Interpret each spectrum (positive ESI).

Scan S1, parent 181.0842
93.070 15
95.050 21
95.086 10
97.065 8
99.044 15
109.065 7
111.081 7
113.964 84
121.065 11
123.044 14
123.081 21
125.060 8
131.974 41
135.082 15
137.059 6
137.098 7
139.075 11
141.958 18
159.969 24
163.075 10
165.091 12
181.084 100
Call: Ion formula probably C8H14NaO3+. The call may need more than this one scan. Retention time: 69 s.

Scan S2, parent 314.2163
87.045 100 C4H7O2+
89.060 11 C4H9O2+
95.050 3
103.039 13 C4H7O3+
114.092 3
116.072 4
131.070 18 C6H11O3+
133.088 4
147.067 4
149.060 19 C9H9O2+
151.040 2
168.013 5
175.096 14
176.093 2
216.123 12 C10H18NO4+ loss of C3H14O3
219.122 25 C10H19O5+ loss of C3H13NO2
237.133 15 C10H21O6+ loss of C3H11NO
263.153 6
Call: Ion formula probably C13H32NO7+. The call may need more than this one scan. Estimated probability 0.56. Retention time: 70 s.
Possible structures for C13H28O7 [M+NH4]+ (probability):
  hexaethylene glycol monomethyl ether, COCCOCCOCCOCCOCCOCCO, p=0.18
  OCCCOCCOCCOCCOCCOCCO, p=0.04
  not listed, p=0.78

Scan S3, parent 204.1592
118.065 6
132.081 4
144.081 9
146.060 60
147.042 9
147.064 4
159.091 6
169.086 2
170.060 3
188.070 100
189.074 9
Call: Ion formula probably C10H22NO3+. The call may need more than this one scan. Much of the strong signal is not assigned to this ion. Retention time: 72 s.

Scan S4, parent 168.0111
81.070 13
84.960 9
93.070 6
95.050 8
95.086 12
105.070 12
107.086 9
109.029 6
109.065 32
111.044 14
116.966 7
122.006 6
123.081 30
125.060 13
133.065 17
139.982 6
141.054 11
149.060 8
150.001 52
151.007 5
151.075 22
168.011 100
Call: Ion formula probably C7H6NO2S+. Much of the strong signal is not assigned to this ion. Retention time: 73 s.

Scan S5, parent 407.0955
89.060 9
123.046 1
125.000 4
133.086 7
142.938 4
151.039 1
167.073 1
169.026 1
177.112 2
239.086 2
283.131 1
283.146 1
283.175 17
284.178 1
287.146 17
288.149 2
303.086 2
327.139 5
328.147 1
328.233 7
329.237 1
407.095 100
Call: Neutral losses: SO3 to 327.139. By mass alone: 89.060 C4H9O2+. Retention time: 73 s.

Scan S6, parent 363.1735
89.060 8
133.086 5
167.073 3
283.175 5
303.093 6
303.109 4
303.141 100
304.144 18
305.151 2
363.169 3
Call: By mass alone: 89.060 C4H9O2+. Formula candidates: C19H27N2O3S+ (score 0.32, explains 63%). Retention time: 74 s.

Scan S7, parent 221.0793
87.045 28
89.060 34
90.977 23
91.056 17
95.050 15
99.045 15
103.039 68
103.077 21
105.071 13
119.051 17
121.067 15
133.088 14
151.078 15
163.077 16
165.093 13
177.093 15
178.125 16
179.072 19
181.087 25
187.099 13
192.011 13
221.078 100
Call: Composition C10H14NaO4+; not identified further. Another ion of the same compound would help confirm this. Retention time: 75 s.

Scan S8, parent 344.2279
87.045 100 C4H7O2+
88.048 3
89.060 32 C4H9O2+ from *CCOCCO
102.092 18
123.045 7
123.118 2
131.072 7
133.086 23
157.088 5
165.056 2
175.096 42 C8H15O4+
176.102 7
177.115 5
181.052 5
182.055 5
193.052 6
215.091 4
231.087 10
263.149 21 C12H23O6+ loss of C2H11NO2
326.221 5
327.207 12
344.231 3 precursor
Call: [M+NH4]+ of C14H30O8, probably heptaethylene glycol, OCCOCCOCCOCCOCCOCCOCCO. Likely class: Organooxygen compounds. Estimated probability 0.82. Retention time: 76 s.
Possible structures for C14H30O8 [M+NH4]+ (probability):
  heptaethylene glycol, OCCOCCOCCOCCOCCOCCOCCO, p=0.82
  not listed, p=0.18

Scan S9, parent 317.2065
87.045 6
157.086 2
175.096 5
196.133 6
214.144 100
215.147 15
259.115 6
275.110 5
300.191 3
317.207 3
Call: Formula candidates: C15H29N2O5+ (score 0.68, explains 69%). Top candidate: [M+H]+ of C15H28N2O5. Assuming C15H29N2O5+: fragment formulas: 214.144 C11H20NO3+, 196.133 C11H18NO2+, 175.096 C8H15O4+, 87.045 C4H7O2+. Retention time: 77 s.

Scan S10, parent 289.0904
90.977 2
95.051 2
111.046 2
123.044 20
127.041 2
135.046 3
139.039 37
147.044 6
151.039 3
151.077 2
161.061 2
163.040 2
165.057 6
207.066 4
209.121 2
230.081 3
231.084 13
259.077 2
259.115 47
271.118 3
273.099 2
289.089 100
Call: By mass alone: 139.039 C7H7O3+, 123.044 C7H7O2+. Retention time: 77 s.

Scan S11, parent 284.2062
87.045 26 C4H7O2+
89.060 82 C4H9O2+
90.064 7
99.045 2
103.039 19 C4H7O3+
103.076 6 C5H11O2+
107.072 2
119.072 3
131.070 5 C6H11O3+
133.086 64
134.089 7
147.065 3
151.096 5 C6H15O4+
177.112 10
183.104 2
195.122 5 C8H19O5+ loss of C4H11NO
219.122 7
221.105 9
239.149 100 C10H23O6+ loss of C2H7N
240.152 14
Call: [M+NH4]+ of C12H26O6; best candidate, uncertain: 3,6,9,12,15-Pentaoxaheptadecan-1-ol, CCOCCOCCOCCOCCOCCO. Likely class: Organooxygen compounds. Estimated probability 0.53. Retention time: 78 s.
Possible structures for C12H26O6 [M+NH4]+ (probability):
  3,6,9,12,15-Pentaoxaheptadecan-1-ol, CCOCCOCCOCCOCCOCCO, p=0.53
  not listed, p=0.47

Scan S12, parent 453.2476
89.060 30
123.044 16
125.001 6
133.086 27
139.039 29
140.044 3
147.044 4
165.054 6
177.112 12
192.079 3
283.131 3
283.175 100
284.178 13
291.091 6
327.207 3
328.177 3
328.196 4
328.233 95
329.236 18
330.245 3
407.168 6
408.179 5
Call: By mass alone: 139.039 C7H7O3+, 123.044 C7H7O2+, 89.060 C4H9O2+. Retention time: 78 s.

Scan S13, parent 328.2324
87.045 6 C4H7O2+
89.060 83 C4H9O2+
90.064 6
99.045 2
103.039 28 C4H7O3+
103.076 4 C5H11O2+
107.072 4
133.086 63
134.089 6
147.067 3
163.099 3
177.112 24 C8H17O4+
178.118 3
195.123 4
227.178 2
239.148 5 C10H23O6+ loss of C4H11NO
265.128 5
283.131 3
283.175 100 C12H27O7+ loss of C2H7N
284.178 18
285.185 3
328.234 8 precursor
Call: C14H34NO7+; most likely C14H30O7 as [M+NH4]+. No structure assigned. Likely class: Organooxygen compounds. Estimated probability 0.89. Retention time: 79 s.
Possible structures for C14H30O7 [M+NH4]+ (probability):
  CCOCCOCCOCCOCCOCCOCCO, p=0.38
  CCC(O)COCCOCCOCCOCCOCCO, p=0.04
  not listed, p=0.58

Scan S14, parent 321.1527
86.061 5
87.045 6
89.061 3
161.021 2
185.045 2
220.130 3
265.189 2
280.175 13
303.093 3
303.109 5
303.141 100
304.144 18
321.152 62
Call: By mass alone: 87.045 C4H7O2+, 86.061 C4H8NO+. Retention time: 80 s.

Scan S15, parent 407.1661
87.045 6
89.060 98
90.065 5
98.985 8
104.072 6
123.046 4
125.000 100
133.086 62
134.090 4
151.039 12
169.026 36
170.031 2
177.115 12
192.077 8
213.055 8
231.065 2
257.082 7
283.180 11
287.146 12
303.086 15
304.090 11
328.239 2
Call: By mass alone: 89.060 C4H9O2+. Retention time: 84 s.

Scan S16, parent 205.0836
93.071 7
95.050 9 C6H7O+
99.046 5
105.071 7
107.087 6
109.065 8 C7H9O+ loss of C3H5NaO2
119.087 7
121.066 6
123.081 8 C8H11O+ loss of C2H3NaO2
131.087 5
146.062 12
147.042 70 C7H8NaO2+ loss of C3H6O
147.082 7
148.047 7
149.098 29
151.041 5
161.062 5
161.099 6
165.130 6
178.050 17
188.070 16
205.083 100 precursor
Call: Ion formula probably C10H14NaO3+. A better scan would help confirm this. Estimated probability 0.80. Retention time: 84 s.

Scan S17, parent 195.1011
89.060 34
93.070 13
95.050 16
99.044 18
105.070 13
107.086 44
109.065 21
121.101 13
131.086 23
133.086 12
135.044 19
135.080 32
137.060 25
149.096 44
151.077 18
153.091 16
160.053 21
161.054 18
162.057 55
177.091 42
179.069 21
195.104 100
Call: Neutral losses: H2O to 177.091, CH2O2 to 149.096, C2H4O2 to 135.080, CH2O2 + H2O to 131.086. By mass alone: 149.096 C10H13O+, 135.080 C9H11O+, 131.086 C10H11+, 121.101 C9H13+, 109.065 C7H9O+, 107.086 C8H11+, 105.070 C8H9+, 99.044 C5H7O2+, 95.050 C6H7O+, 93.070 C7H9+, 89.060 C4H9O2+. Retention time: 85 s.

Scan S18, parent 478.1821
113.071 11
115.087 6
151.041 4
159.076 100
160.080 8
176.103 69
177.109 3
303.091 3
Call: By mass alone: 159.076 C6H11N2O3+, 115.087 C5H11N2O+, 113.071 C5H9N2O+. Retention time: 87 s.

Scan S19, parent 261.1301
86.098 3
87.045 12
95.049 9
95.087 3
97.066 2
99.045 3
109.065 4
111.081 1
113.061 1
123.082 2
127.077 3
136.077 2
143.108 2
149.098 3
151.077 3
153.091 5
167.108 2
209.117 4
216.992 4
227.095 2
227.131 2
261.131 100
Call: By mass alone: 109.065 C7H9O+, 95.049 C6H7O+. Retention time: 87 s.

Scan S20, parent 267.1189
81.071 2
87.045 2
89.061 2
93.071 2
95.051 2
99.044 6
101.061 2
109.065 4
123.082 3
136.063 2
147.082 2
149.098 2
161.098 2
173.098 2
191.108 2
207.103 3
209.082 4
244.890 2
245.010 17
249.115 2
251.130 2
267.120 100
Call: Ion formula probably C12H20NaO5+. Retention time: 88 s.

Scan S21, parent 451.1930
85.029 5 C4H5O2+
89.060 100 C4H9O2+
90.063 5
123.044 29 C7H7O2+
125.000 35 C2H6O4P+
133.086 61
139.039 54 C7H7O3+
147.044 7 C9H7O2+
151.039 6 C8H7O3+
165.054 12 C9H9O3+
169.026 16 C4H10O5P+
177.112 15 C8H17O4+
213.052 5 C6H14O6P+
231.062 5
257.078 4 C8H18O7P+
291.086 14
304.089 4
327.200 6 C14H31O8+
331.172 25
332.175 5
371.164 4
451.191 18 precursor
Call: C16H36O12P+; most likely C16H35O12P as [M+H]+. No structure assigned. Estimated probability 0.75. Retention time: 89 s.
Possible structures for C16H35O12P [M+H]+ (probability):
  O=P(O)(O)OCCOCCOCCOCCOCCOCCOCCOCCO (in silico), p=0.17
  not listed, p=0.83

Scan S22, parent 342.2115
81.034 7 C5H5O+
87.045 38 C4H7O2+
89.060 63 C4H9O2+
103.039 67 C4H7O3+
131.070 16 C6H11O3+
133.086 40
147.065 14 C6H11O4+
163.097 6 C7H15O4+
175.096 19 C8H15O4+
177.112 21 C8H17O4+
181.049 100 C9H9O4+
182.055 8
191.091 10
251.153 8
269.159 11 C11H25O7+ loss of C3H7NO
279.144 14 C12H23O7+ loss of C2H9NO
283.175 11 C12H27O7+ loss of C2H5NO
297.154 63 C12H25O8+ loss of C2H7N
298.158 12
325.091 9
327.201 6
342.212 12 precursor
Call: Ion formula probably C14H32NO8+. Estimated probability 0.67. Retention time: 90 s.

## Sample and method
Source given for the study: drinking fountain
Acquired on: Q Exactive
Preparation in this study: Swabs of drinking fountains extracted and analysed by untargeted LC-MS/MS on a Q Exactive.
Material: drinking fountain swab
Setting: public drinking fountain
Dataset: Wide MS Course Human Habitat Group 5
